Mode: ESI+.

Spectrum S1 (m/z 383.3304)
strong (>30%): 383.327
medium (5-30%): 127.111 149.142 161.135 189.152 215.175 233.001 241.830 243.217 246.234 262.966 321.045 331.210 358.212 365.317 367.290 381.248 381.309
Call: Ion formula C27H43O+; adduct and structure open. A better scan would help confirm this. Retention 318 s.

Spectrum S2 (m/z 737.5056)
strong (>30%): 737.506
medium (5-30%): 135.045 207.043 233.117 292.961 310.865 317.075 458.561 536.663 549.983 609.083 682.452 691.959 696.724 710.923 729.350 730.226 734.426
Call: Ion formula probably C36H74NaO13+. This ion alone may not settle the call. Retention 323 s.

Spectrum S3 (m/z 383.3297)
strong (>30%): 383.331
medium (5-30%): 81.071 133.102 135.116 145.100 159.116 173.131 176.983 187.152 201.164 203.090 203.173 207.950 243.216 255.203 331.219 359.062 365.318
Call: Ion formula C27H43O+; adduct and structure open. Retention 316 s.

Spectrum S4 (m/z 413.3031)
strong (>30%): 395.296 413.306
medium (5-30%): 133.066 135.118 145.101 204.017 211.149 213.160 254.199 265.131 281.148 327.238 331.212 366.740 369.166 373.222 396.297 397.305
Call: Peaks explained: 395.296 C27H39O2+, 145.101 C11H13+. Ion formula probably C27H41O3+. Confidence 0.53. Retention 321 s.

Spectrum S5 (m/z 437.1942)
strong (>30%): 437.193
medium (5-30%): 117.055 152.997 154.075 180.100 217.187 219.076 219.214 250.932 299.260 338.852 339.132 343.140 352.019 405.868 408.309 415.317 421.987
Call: Ion formula probably C24H30NaO6+. A better scan would help confirm this. Retention 322 s.

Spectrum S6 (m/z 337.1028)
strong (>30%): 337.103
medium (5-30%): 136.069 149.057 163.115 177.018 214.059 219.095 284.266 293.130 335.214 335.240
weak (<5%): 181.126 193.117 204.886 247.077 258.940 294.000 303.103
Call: Ion formula probably C18H18NaO5+. This ion alone may not settle the call. Retention 301 s.

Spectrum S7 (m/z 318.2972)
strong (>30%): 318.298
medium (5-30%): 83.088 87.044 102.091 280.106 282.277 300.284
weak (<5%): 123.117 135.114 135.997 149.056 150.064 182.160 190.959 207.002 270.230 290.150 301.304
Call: Neutral losses: H2O to 300.284. Small ions: 87.044 C4H7O2+. Retention 314 s.

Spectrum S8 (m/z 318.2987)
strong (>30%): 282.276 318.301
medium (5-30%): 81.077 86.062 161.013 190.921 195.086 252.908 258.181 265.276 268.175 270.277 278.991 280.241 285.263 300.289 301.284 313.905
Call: Main product ions: 300.289 C18H38NO2+, 282.276 C18H36NO+. Ion formula probably C18H40NO3+. Retention 313 s.

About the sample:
Sample origin: Homo sapiens
Mass spectrometer: impact
Time: day 24
Extract: ethanol-water (9:1)
Method: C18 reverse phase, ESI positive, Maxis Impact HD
Material: feces
Clinical group: healthy
Title: Malawi Legume Study
MassIVE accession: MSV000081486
